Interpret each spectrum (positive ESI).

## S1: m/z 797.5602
355.2643 100 C24H35O2+
356.2677 26
371.2584 18 C24H35O3+
353.2468 9 C24H33O2+
337.2528 7 C24H33O+
245.1561 7
725.5187 6 C48H69O5+
354.2497 5
357.2733 5
471.3503 5 C30H47O4+
319.2423 5 C24H31+
247.1727 5
726.5234 5
373.2768 4 C24H37O3+
743.5250 4
209.1306 4
372.2589 4
472.3452 4
335.2358 4
761.5370 4
227.1761 3
762.5345 3
Result: Best ion formula, uncertain: C48H77O9+. (p = 0.51). Elutes at 648 s.

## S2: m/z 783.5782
355.2629 100 C24H35O2+
356.2657 24
357.2759 12 C24H37O2+
373.2737 11 C24H37O3+
374.2794 8
358.2773 7
245.1547 6 C16H21O2+
337.2583 6 C17H37O6+
729.5505 5 C48H73O5+
319.2505 5 C17H35O5+
247.1673 5 C16H23O2+
711.5347 4
201.1636 4
207.1383 3
213.1677 3
471.3382 3
730.5326 3
215.1814 3
226.1769 3
355.3451 3
147.1140 3
159.1188 3
Result: [M+H]+ of C48H78O8; a weak lead is CC(CCC(=O)O)C1CCC2C3C(O)CC4CC(OC(=O)CCC(C)C5CCC6C7C(O)CC8CC(O)CCC8(C)C7CC(O)C56C)CCC4(C)C3CCC12C or something close to it. (p = 0.51). Elutes at 654 s.
Ranked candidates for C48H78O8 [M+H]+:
CC(CCC(=O)O)C1CCC2C3C(O)CC4CC(OC(=O)CCC(C)C5CCC6C7C(O)CC8CC(O)CCC8(C)C7CC(O)C56C)CCC4(C)C3CCC12C 0.24
CC(CCC(=O)OC1CCC2(C)C(C1)CC(O)C1C2CC(O)C2(C)C(C(C)CCC(=O)O)CCC12)C1CCC2C3CCC4CC(O)CCC4(C)C3CC(O)C12C 0.12
CC(CCC(=O)OC1CCC2(C)C(C1)CC(O)C1C2CC(O)C2(C)C(C(C)CCC(=O)O)CCC12)C1CCC2C3C(O)CC4CC(O)CCC4(C)C3CCC12C 0.07
none of these 0.57

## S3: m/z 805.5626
805.5608 100 precursor
803.5286 15
397.2755 14
374.2781 10
385.4181 8
402.2374 8
180.1322 8
652.3663 7
324.2048 7
220.0571 7
347.2711 6
168.1001 6
364.1894 6
431.2700 6
483.1031 6
175.0595 6 C7H11O5+
327.2506 6
450.2885 6
405.2948 6
409.2040 6 C25H29O5+
430.3225 6
405.3410 6
Result: C48H78NaO8+; most likely C48H78O8 as [M+Na]+. No structure assigned. This ion alone may not settle the call. (p = 0.75). Elutes at 658 s.

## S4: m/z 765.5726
357.2790 100 C24H37O2+
355.2613 88 C24H35O2+
353.2482 64 C24H33O2+
358.2850 45
337.2525 29 C24H33O+
107.0886 27
247.1668 25 C16H23O2+
356.2698 22
97.1035 21
373.2710 21 C24H37O3+
176.1501 20
413.2636 20 C26H37O4+
371.3176 19 C22H43O4+
374.2716 19
599.3775 19
263.2300 18
287.1305 18 C17H19O4+
372.2849 18
146.0945 17
371.2575 17 C24H35O3+
333.1599 17 C26H21+
460.2333 17
Result: Best ion formula, uncertain: C48H77O7+. This ion alone may not settle the call. (p = 0.66). Elutes at 658 s.

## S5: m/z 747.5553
355.2632 100 C24H35O2+
357.2811 94 C24H37O2+
356.2710 34
353.2462 27 C24H33O2+
358.2830 26
337.2514 22 C24H33O+
187.1190 18
213.1669 17
249.1816 17 C16H25O2+
279.2364 16
261.1846 16 C17H25O2+
201.1667 16
373.2744 16 C24H37O3+
175.1463 16 C13H19+
248.1764 16
109.1023 15 C8H13+
247.1666 15 C16H23O2+
135.1138 15
231.1691 14
321.2600 14
275.2057 14
177.0111 14
Result: Best ion formula, uncertain: C48H75O6+. This scan alone may not settle the call. (p = 0.81). Elutes at 660 s.

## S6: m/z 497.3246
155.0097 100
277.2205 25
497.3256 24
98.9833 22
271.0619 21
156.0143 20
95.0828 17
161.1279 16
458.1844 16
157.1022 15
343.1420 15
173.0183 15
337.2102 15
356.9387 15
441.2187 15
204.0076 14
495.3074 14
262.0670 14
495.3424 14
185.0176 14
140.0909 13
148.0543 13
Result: Best ion formula, uncertain: C31H45O5+. This scan alone may not settle the call. Some main peaks are unassigned, so the spectrum may be mixed. Elutes at 666 s.

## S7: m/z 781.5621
371.2615 100 C24H35O3+
355.2619 84 C24H35O2+
353.2461 74 C24H33O2+
357.2787 65 C24H37O2+
337.2512 43 C24H33O+
728.5359 41
727.5266 34 C48H71O5+
335.2325 32 C24H31O+
372.2609 28
356.2672 27
745.5353 24 C48H73O6+
358.2856 22
373.2692 21 C24H37O3+
354.2515 20
389.2666 20 C24H37O4+
709.5050 19 C44H69O7+
161.1353 19
309.2578 18 C23H33+
336.2351 17
221.1494 15
289.1444 15 C17H21O4+
253.2048 15
Result: Best ion formula, uncertain: C48H77O8+. This scan alone may not settle the call. (p = 0.76). Elutes at 680 s.

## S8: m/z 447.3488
447.3486 100 precursor
223.0974 38 C12H15O4+
251.1281 37 C14H19O4+
209.0815 35 C11H13O4+
237.1124 31 C13H17O4+
195.0659 21 C10H11O4+
191.1045 19 C12H15O2+
265.1409 18 C15H21O4+
279.1580 17 C16H23O4+
181.0496 14 C9H9O4+
392.2933 13
404.9570 13
189.1667 13
165.0950 12
321.2044 12 C19H29O4+
163.0741 11 C10H11O2+
107.0887 11
151.0781 11
299.2326 11
363.2560 10 C22H35O4+
50.8990 10
149.1326 10 C11H17+
Result: Best ion formula, uncertain: C28H47O4+. (p = 0.52). Elutes at 697 s.

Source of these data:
Organisms in the study include: Homo sapiens, Rattus norvegicus
Mass spectrometer: maXis
Preparation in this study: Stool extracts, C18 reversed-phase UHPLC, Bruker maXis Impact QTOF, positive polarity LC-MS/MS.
Run details: method: C18 RP-UHPLC, positive mode, Bruker maXis Impact; material: stool
Data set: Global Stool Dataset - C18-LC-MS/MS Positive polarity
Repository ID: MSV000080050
